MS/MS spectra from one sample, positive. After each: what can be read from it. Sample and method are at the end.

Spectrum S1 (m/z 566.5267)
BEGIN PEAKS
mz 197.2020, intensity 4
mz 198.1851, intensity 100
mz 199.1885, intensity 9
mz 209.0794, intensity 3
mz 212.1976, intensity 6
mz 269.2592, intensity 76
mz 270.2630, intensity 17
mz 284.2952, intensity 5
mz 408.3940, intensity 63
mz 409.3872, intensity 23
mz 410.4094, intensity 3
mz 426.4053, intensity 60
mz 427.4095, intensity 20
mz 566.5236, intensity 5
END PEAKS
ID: Ranked ion formulas (unconfirmed): C34H68N3O3+ 0.10. Retention 5.0 min.

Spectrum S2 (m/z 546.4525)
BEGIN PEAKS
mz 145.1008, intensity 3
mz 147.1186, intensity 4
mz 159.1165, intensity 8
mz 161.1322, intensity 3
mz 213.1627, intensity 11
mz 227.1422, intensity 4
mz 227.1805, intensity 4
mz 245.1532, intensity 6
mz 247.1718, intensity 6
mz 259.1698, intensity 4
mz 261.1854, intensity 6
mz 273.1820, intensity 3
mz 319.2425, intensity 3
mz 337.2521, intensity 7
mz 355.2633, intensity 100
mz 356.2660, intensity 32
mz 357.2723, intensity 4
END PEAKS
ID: Ion formula probably C34H60NO4+. Much of the strong signal is not assigned to this ion. Retention 5.3 min.

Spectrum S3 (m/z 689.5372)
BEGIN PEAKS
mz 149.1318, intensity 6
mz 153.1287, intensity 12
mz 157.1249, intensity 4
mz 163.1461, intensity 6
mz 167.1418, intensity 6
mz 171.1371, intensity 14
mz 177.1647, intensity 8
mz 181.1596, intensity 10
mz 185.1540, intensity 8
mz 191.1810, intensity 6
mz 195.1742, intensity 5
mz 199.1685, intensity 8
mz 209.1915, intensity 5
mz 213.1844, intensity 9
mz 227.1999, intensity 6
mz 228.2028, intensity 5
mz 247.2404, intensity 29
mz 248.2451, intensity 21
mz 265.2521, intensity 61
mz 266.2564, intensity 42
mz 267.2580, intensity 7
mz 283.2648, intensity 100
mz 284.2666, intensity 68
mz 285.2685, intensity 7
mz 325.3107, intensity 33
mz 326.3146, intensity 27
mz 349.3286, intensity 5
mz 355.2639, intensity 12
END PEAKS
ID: Composition C42H73O7+; not identified further. This scan alone may not settle the call. Retention 5.1 min.

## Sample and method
Acquired on: maXis
Run details: method: LC-MS/MS, maXis Q-ToF, positive mode; run type: standard; material: synthetic acyl ester mixture with fatty acid C10:0
Dataset: Synthetic mixtures of acyl esters
Keywords: acyl esters, lipid
MassIVE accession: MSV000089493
